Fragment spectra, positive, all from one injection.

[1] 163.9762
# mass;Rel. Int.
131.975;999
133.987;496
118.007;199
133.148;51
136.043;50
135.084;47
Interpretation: Likely inorganic or metal-containing ion. A better scan would help confirm this. Confidence 0.72. Retention time: 1116 s.

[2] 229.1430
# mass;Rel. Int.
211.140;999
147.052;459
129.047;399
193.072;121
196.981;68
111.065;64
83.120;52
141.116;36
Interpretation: Ion formula C12H21O4+; adduct and structure open. A better scan would help confirm this. Much of the strong signal is not assigned to this ion. Retention time: 1117 s.

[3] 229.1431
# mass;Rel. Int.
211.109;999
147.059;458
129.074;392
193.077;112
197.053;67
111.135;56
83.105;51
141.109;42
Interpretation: Ion formula C12H21O4+; adduct and structure open. A better scan would help confirm this. Much of the strong signal is not assigned to this ion. Retention time: 1118 s.

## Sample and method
Species: Homo sapiens
Mass spectrometer: LTQ Orbitrap Velos (Thermo Scientific)
Material: maternal plasma
Title: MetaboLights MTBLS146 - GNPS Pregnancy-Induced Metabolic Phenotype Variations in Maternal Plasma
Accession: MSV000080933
